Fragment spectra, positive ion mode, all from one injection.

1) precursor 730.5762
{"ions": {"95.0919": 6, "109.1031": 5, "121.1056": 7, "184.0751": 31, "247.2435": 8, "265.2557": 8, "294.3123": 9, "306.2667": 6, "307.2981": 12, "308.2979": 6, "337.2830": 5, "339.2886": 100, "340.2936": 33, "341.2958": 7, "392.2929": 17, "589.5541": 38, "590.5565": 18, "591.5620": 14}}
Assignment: The ion is C41H81NO7P+. Eluted at 8.6 min.

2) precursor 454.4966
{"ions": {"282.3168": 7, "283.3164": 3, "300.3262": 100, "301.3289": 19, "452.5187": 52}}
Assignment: Ion formula probably C30H64NO+. (p = 0.81). Eluted at 8.6 min.
Assigned peaks: 282.3168 = C19H40N+ | 300.3262 = C19H42NO+

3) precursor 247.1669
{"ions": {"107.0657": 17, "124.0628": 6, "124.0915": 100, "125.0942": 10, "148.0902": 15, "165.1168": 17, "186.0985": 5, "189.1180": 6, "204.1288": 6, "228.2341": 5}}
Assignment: The ion is C12H19N6+. This scan alone may not settle the call. Some main peaks are unassigned, so the spectrum may be mixed. Eluted at 8.6 min.

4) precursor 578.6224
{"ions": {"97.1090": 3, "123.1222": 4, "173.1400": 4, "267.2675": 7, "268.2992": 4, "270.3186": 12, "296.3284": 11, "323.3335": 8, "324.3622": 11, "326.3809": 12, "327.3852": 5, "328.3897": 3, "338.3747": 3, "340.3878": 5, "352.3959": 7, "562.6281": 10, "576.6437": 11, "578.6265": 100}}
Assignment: Ion formula probably C39H80NO+. Eluted at 8.6 min.

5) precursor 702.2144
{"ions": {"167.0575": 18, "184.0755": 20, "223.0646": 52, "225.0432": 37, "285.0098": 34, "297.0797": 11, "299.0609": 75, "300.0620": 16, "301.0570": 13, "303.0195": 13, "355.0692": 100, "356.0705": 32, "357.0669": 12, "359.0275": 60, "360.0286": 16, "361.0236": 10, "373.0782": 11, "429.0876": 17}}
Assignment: Likely siloxane background ion. (p = 0.95). Eluted at 8.7 min.

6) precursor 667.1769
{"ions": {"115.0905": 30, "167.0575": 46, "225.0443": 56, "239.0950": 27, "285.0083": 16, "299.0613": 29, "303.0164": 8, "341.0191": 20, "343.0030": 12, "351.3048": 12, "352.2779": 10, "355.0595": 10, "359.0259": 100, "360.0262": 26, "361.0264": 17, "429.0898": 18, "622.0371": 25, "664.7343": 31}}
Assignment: Likely siloxane background ion. (p = 0.95). Eluted at 8.7 min.

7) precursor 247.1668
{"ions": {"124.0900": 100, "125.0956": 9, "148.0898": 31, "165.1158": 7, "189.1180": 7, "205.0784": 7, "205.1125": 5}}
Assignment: Ion formula probably C12H19N6+. This scan alone may not settle the call. Some main peaks are unassigned, so the spectrum may be mixed. Eluted at 8.7 min.

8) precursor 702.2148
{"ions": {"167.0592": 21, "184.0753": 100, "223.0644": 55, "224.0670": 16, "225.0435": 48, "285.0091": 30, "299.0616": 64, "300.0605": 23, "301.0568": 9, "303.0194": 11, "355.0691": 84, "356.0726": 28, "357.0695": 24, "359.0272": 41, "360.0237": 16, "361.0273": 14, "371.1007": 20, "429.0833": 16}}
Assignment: Likely siloxane background ion. (p = 0.95). Eluted at 8.7 min.

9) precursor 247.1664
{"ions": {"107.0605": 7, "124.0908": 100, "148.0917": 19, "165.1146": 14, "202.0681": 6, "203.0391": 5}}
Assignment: The ion is C12H19N6+. This scan alone may not settle the call. Some main peaks are unassigned, so the spectrum may be mixed. Eluted at 8.7 min.

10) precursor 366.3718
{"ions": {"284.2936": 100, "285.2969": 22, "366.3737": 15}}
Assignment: The ion is C24H48NO+. This scan alone may not settle the call. Eluted at 8.8 min.

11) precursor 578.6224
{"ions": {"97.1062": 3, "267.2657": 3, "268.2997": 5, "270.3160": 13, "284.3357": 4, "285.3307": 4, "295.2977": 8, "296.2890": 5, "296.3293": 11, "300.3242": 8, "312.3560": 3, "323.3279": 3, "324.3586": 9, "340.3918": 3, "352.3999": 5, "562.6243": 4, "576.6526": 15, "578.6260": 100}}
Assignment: Ion formula probably C39H80NO+. Eluted at 8.8 min.

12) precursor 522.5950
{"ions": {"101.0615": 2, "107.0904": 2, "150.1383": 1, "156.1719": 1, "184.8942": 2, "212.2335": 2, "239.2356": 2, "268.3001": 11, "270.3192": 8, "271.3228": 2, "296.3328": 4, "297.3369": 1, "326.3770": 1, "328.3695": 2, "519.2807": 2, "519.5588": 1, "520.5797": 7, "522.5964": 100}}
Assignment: Ion formula probably C36H76N+. Eluted at 8.9 min.

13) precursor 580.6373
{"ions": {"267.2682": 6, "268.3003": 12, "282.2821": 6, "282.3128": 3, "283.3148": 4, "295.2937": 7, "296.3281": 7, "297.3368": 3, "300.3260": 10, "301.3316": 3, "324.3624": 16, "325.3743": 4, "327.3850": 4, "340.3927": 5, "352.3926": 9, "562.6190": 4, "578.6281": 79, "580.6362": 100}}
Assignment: Candidate ion formulas, none certain: C39H82NO+ (46% of fragment height). If C39H82NO+: fragments: 324.3624 C22H46N+, 300.3260 C19H42NO+, 268.3003 C18H38N+, 267.2682 C18H35O+. Eluted at 8.9 min.

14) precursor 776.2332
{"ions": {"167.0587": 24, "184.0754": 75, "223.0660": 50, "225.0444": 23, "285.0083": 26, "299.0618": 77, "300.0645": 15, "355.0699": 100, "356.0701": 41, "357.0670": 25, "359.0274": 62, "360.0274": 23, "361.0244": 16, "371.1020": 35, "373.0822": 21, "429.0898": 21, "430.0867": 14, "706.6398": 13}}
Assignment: Likely siloxane background ion. (p = 0.95). Eluted at 9.1 min.

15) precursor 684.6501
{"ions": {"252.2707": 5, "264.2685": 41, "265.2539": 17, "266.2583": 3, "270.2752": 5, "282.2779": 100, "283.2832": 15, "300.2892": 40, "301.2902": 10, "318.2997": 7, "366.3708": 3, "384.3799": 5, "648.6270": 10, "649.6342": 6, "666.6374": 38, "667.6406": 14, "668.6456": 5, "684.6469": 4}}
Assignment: Ion formula probably C42H86NO5+. This scan alone may not settle the call. Eluted at 9.1 min.

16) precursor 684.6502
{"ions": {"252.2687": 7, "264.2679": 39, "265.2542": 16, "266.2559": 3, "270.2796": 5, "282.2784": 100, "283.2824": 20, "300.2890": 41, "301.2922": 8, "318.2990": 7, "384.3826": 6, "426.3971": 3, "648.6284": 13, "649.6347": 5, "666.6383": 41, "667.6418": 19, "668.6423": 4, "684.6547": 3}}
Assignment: Ion formula probably C42H86NO5+. This scan alone may not settle the call. Eluted at 9.1 min.

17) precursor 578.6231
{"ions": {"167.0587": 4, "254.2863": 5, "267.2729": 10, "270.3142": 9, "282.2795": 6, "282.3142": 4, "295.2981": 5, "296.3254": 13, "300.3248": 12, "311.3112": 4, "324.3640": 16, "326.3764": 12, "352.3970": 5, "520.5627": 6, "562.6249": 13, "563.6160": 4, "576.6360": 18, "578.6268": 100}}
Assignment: Ion formula probably C39H80NO+. This scan alone may not settle the call. Eluted at 9.2 min.

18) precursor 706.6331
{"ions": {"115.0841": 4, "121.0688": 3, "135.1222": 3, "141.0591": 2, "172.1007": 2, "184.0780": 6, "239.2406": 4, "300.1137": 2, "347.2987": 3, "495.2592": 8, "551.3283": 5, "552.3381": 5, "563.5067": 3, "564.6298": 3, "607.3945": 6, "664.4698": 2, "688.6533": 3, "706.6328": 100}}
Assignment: The ion is C42H85NNaO5+. Another ion of the same compound would help confirm this. Eluted at 9.2 min.

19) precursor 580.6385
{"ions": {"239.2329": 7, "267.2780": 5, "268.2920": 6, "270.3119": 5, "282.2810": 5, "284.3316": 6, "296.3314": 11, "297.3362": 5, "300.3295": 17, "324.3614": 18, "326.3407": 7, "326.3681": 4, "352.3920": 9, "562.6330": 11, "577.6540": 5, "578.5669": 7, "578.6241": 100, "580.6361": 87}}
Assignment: Neutral losses: H2O to 562.6330. Candidate ion formulas, none certain: C39H82NO+ (42% of fragment height). Eluted at 9.2 min.

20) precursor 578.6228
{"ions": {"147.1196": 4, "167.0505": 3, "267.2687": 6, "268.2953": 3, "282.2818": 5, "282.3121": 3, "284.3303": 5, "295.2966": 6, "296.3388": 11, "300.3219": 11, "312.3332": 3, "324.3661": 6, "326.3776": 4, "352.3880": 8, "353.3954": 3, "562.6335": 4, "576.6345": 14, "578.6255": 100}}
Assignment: Ion formula probably C39H80NO+. This scan alone may not settle the call. Eluted at 9.2 min.

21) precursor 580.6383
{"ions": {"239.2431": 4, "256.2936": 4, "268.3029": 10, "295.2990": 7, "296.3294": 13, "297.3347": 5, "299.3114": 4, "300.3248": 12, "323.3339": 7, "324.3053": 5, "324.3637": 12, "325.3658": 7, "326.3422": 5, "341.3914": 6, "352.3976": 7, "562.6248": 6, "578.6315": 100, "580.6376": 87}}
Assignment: Ion formula probably C39H82NO+. This scan alone may not settle the call. Eluted at 9.3 min.

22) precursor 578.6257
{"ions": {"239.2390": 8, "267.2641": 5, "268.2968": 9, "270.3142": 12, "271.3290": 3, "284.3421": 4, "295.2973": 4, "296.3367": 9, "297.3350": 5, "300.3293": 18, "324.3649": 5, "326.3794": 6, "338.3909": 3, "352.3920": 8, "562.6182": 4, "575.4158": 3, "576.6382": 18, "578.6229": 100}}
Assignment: Ion formula probably C39H80NO+. This scan alone may not settle the call. Eluted at 9.3 min.

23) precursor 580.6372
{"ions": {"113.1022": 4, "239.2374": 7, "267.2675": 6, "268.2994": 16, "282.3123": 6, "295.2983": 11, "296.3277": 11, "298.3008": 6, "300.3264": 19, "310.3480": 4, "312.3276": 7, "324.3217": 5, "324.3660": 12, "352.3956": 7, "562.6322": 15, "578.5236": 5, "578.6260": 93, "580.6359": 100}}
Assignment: Neutral losses: H2O to 562.6322. Candidate ion formulas, none certain: C39H82NO+ (61% of fragment height). If C39H82NO+: fragment formulas: 562.6322 C39H80N+, 352.3956 C24H50N+, 324.3660 C22H46N+, 312.3276 C20H42NO+, 310.3480 C21H44N+, 300.3264 C19H42NO+, 268.2994 C18H38N+, 239.2374 C16H31O+. Eluted at 9.3 min.

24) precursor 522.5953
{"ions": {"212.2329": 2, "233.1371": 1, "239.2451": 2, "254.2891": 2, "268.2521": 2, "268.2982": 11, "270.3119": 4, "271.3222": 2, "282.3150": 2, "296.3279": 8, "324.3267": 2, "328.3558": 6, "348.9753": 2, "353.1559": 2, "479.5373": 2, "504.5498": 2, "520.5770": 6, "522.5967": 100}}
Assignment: Ion formula probably C36H76N+. Eluted at 9.4 min.

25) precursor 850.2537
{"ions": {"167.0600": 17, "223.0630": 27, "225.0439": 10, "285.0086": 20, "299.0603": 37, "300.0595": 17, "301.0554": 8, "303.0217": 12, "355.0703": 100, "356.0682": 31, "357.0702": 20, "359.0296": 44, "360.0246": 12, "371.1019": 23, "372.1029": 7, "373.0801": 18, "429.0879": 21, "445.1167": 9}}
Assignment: Likely siloxane background ion. (p = 0.95). Eluted at 9.4 min.

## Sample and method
Instrument: maXis
This injection: run type: blank
Dataset: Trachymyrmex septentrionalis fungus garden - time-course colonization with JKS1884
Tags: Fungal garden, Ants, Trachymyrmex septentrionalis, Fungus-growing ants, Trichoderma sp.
